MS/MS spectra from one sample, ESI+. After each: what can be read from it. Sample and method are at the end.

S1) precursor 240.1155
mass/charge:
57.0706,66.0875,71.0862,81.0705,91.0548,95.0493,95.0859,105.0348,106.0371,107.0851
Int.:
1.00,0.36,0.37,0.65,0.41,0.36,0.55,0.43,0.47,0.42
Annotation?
Best ion formula, uncertain: C13H19ClNO+. The call may need more than this one scan. Retention time: 5.7 min.
Fragment ions: 57.0706 C4H9+ | 71.0862 C5H11+ | 81.0705 C6H9+ | 91.0548 C7H7+ | 95.0493 C6H7O+ | 95.0859 C7H11+ | 107.0851 C8H11+

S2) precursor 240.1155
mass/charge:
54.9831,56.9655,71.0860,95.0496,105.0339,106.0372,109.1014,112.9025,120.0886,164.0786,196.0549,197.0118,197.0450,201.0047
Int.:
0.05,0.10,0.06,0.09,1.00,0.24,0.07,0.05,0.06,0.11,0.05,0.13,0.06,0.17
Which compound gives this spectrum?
Low-mass fragments fit 109.1014 C8H13+, 95.0496 C6H7O+, 71.0860 C5H11+. Formula candidates: C13H19ClNO+ (36% of fragment height). Retention time: 5.9 min.

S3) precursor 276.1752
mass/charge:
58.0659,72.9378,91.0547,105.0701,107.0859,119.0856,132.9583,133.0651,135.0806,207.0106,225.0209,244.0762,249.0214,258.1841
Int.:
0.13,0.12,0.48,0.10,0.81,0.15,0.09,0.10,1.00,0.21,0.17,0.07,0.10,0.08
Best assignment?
Best ion formula, uncertain: C20H22N+. This scan alone may not settle the call. Retention time: 5.7 min.

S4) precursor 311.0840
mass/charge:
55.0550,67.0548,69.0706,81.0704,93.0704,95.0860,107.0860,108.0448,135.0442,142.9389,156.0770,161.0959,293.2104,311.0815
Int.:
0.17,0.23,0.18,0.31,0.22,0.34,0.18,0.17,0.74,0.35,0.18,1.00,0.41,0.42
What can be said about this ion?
Low-mass fragments fit 108.0448 C6H6NO+, 107.0860 C8H11+, 95.0860 C7H11+, 93.0704 C7H9+. Retention time: 5.8 min.

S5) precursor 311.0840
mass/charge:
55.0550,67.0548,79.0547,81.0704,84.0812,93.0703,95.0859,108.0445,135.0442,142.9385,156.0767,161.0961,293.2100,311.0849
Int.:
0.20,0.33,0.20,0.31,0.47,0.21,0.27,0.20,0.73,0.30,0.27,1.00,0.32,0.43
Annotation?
Low-mass fragments fit 108.0445 C6H6NO+, 95.0859 C7H11+, 93.0703 C7H9+, 84.0812 C5H10N+, 79.0547 C6H7+. Retention time: 5.8 min.

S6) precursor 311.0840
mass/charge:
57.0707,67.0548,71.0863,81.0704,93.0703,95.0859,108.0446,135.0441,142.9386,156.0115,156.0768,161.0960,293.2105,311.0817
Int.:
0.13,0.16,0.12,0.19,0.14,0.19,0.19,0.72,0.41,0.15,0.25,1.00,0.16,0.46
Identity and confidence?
Low-mass fragments fit 108.0446 C6H6NO+, 95.0859 C7H11+, 93.0703 C7H9+. Retention time: 5.7 min.

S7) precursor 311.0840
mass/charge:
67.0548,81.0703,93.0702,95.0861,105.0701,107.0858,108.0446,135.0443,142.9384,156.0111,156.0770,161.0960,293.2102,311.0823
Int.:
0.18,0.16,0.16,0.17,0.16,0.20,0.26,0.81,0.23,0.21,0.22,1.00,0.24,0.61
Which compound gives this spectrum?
Low-mass fragments fit 108.0446 C6H6NO+, 107.0858 C8H11+, 105.0701 C8H9+, 95.0861 C7H11+, 93.0702 C7H9+, 81.0703 C6H9+. Formula candidates: C18H16O3P+ (50% of fragment height); C19H16ClO2+ (50% of fragment height). Retention time: 5.7 min.

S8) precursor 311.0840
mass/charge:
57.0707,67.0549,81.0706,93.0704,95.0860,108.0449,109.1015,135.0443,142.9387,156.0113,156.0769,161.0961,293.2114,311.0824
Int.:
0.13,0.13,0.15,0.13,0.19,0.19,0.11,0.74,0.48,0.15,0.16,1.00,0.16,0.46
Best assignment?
Low-mass fragments fit 109.1015 C8H13+, 108.0449 C6H6NO+, 95.0860 C7H11+. Retention time: 5.7 min.

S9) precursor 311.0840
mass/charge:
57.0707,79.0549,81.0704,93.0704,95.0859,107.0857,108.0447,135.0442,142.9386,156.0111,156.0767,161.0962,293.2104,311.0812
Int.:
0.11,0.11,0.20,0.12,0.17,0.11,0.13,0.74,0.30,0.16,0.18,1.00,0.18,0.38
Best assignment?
Formula candidates: C18H16O3P+ (52% of fragment height). If C18H16O3P+: fragment formulas: 107.0857 C8H11+, 93.0704 C7H9+, 81.0704 C6H9+, 79.0549 C6H7+, 57.0707 C4H9+. Retention time: 5.8 min.

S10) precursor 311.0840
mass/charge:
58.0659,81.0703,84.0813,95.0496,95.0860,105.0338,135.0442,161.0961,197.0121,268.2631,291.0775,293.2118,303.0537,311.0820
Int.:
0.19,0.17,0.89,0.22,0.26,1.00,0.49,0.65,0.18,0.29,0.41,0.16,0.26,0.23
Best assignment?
Losses from the precursor: HF to 291.0775. Low-mass fragments fit 95.0860 C7H11+, 95.0496 C6H7O+, 84.0813 C5H10N+, 81.0703 C6H9+. Retention time: 5.9 min.

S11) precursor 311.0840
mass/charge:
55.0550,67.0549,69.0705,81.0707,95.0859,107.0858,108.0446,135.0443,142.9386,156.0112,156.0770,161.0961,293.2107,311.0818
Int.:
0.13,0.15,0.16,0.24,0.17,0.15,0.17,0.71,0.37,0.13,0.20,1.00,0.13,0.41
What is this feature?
Low-mass fragments fit 108.0446 C6H6NO+, 107.0858 C8H11+, 95.0859 C7H11+. Retention time: 5.8 min.

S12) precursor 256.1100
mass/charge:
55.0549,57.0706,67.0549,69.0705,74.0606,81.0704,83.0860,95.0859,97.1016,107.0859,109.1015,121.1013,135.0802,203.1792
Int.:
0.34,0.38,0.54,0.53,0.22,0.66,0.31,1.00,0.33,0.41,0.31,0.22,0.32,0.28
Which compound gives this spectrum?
Low-mass fragments fit 135.0802 C9H11O+, 121.1013 C9H13+, 109.1015 C8H13+, 107.0859 C8H11+, 97.1016 C7H13+, 95.0859 C7H11+, 83.0860 C6H11+. Retention time: 5.7 min.

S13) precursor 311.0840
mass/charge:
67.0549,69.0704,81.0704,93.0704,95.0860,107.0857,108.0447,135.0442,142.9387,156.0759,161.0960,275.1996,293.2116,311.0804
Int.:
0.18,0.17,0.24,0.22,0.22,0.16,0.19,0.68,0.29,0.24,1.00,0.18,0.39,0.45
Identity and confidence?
Low-mass fragments fit 108.0447 C6H6NO+, 107.0857 C8H11+, 95.0860 C7H11+, 93.0704 C7H9+, 81.0704 C6H9+, 69.0704 C5H9+. Retention time: 5.8 min.

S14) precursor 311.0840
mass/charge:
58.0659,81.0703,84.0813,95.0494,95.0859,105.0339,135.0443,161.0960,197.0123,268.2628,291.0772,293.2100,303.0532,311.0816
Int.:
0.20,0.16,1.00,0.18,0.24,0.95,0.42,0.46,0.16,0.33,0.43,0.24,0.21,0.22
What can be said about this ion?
Losses from the precursor: HF to 291.0772. Low-mass fragments fit 95.0859 C7H11+, 95.0494 C6H7O+, 84.0813 C5H10N+, 81.0703 C6H9+. Retention time: 5.9 min.

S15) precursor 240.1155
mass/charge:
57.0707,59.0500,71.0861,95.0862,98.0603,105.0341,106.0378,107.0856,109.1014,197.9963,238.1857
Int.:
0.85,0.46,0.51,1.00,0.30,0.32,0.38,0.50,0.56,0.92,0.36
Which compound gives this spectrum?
Best ion formula, uncertain: C13H19ClNO+. The call may need more than this one scan. Retention time: 5.7 min.
Fragment ions: 57.0707 C4H9+ | 59.0500 C3H7O+ | 71.0861 C5H11+ | 95.0862 C7H11+ | 98.0603 C5H8NO+ | 105.0341 C7H5O+ | 107.0856 C8H11+ | 109.1014 C8H13+

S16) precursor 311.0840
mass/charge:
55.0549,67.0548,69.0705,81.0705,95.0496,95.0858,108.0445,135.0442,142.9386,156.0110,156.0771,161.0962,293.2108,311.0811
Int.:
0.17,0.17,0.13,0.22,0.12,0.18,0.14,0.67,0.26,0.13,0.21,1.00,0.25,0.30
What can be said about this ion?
Low-mass fragments fit 108.0445 C6H6NO+, 95.0858 C7H11+, 95.0496 C6H7O+. Formula candidates: C18H16O3P+ (49% of fragment height); C19H16ClO2+ (49% of fragment height). Retention time: 5.8 min.

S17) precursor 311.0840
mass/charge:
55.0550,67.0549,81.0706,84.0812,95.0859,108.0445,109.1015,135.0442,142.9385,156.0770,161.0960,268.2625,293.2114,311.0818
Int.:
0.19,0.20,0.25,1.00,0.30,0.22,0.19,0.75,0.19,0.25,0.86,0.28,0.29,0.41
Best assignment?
Low-mass fragments fit 109.1015 C8H13+, 108.0445 C6H6NO+, 95.0859 C7H11+, 84.0812 C5H10N+. Retention time: 5.9 min.

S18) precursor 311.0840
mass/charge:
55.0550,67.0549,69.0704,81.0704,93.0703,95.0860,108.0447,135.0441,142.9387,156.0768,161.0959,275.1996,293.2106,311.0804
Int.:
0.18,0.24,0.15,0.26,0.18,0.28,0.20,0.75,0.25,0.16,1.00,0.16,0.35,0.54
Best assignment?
Low-mass fragments fit 108.0447 C6H6NO+, 95.0860 C7H11+, 93.0703 C7H9+. Retention time: 5.8 min.

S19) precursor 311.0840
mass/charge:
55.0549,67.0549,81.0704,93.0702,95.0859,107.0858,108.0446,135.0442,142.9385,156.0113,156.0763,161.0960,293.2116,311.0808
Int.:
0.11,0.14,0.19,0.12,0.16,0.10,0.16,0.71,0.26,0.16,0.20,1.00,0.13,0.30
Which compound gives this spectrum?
Low-mass fragments fit 108.0446 C6H6NO+, 107.0858 C8H11+, 95.0859 C7H11+, 93.0702 C7H9+. Formula candidates: C18H16O3P+ (50% of fragment height); C19H16ClO2+ (50% of fragment height). Retention time: 5.8 min.

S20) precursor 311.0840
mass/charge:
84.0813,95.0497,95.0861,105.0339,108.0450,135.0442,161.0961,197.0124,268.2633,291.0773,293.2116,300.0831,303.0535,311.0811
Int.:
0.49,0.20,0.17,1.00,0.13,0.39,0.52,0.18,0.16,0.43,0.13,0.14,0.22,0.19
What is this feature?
Losses from the precursor: HF to 291.0773. Low-mass fragments fit 95.0861 C7H11+, 95.0497 C6H7O+, 84.0813 C5H10N+. Retention time: 5.9 min.

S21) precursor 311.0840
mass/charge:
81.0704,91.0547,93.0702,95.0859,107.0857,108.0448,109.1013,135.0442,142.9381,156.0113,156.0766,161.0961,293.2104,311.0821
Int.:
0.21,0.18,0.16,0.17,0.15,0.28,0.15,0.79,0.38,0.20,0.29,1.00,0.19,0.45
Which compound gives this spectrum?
Low-mass fragments fit 109.1013 C8H13+, 108.0448 C6H6NO+, 107.0857 C8H11+, 95.0859 C7H11+, 93.0702 C7H9+, 91.0547 C7H7+. Retention time: 5.7 min.

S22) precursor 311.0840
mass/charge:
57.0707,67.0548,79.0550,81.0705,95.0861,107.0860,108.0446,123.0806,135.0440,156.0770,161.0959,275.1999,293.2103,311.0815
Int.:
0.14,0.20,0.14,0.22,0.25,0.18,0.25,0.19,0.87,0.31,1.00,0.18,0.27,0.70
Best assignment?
Low-mass fragments fit 108.0446 C6H6NO+, 107.0860 C8H11+. Retention time: 5.7 min.

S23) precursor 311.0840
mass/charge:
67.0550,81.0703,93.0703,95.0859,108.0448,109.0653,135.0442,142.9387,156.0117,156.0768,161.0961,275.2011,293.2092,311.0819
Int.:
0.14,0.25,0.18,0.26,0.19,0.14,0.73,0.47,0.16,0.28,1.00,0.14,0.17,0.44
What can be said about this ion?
Low-mass fragments fit 109.0653 C7H9O+, 108.0448 C6H6NO+, 95.0859 C7H11+, 93.0703 C7H9+, 81.0703 C6H9+. Retention time: 5.8 min.

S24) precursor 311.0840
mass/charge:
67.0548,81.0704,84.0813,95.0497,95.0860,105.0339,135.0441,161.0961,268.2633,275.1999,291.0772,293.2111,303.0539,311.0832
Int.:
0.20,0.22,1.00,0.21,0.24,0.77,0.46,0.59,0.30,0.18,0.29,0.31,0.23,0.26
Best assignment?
Losses from the precursor: HF to 291.0772. Low-mass fragments fit 95.0860 C7H11+, 95.0497 C6H7O+, 84.0813 C5H10N+, 81.0704 C6H9+. Retention time: 5.9 min.

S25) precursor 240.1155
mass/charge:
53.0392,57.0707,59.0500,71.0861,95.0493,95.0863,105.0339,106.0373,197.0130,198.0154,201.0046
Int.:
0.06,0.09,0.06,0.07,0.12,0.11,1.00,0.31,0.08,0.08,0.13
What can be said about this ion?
Best ion formula, uncertain: C13H19ClNO+. The call may need more than this one scan. Retention time: 5.9 min.
Fragment ions: 53.0392 C4H5+ | 57.0707 C4H9+ | 59.0500 C3H7O+ | 71.0861 C5H11+ | 95.0493 C6H7O+ | 95.0863 C7H11+ | 105.0339 C7H5O+

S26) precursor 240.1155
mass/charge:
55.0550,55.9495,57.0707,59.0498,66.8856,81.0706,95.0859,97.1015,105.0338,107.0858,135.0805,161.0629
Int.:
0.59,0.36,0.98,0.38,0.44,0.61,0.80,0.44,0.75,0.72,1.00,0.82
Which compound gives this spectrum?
Best ion formula, uncertain: C13H19ClNO+. The call may need more than this one scan. Retention time: 5.7 min.
Fragment ions: 55.0550 C4H7+ | 57.0707 C4H9+ | 59.0498 C3H7O+ | 81.0706 C6H9+ | 95.0859 C7H11+ | 97.1015 C7H13+ | 105.0338 C7H5O+ | 107.0858 C8H11+ | 135.0805 C9H11O+

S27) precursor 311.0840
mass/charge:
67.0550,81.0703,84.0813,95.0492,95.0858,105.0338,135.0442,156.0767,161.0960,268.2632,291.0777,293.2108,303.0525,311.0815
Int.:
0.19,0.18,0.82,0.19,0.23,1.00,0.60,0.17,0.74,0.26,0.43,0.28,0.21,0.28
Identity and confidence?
Losses from the precursor: HF to 291.0777. Low-mass fragments fit 95.0858 C7H11+, 95.0492 C6H7O+, 81.0703 C6H9+. Retention time: 5.9 min.

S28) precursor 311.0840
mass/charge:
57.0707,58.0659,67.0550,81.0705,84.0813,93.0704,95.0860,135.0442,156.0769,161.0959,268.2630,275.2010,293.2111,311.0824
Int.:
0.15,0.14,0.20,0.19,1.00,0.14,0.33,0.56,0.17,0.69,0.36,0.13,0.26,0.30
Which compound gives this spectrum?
Low-mass fragments fit 95.0860 C7H11+, 93.0704 C7H9+, 84.0813 C5H10N+. Retention time: 5.9 min.

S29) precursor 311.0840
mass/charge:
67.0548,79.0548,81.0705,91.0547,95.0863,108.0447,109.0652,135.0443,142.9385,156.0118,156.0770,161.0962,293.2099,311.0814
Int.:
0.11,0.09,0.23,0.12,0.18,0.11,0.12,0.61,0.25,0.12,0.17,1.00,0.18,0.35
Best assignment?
Low-mass fragments fit 109.0652 C7H9O+, 108.0447 C6H6NO+, 91.0547 C7H7+. Formula candidates: C18H16O3P+ (41% of fragment height); C19H16ClO2+ (41% of fragment height). Retention time: 5.8 min.

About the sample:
Source given for the study: chemicals
Instrument: Q Exactive Plus
Preparation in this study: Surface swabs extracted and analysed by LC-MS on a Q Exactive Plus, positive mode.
This injection: door handle site: B; material: surface swab; method: positive mode, Q Exactive Plus; setting: door handle
Study: 06242021-swab-project- -run-by
Repository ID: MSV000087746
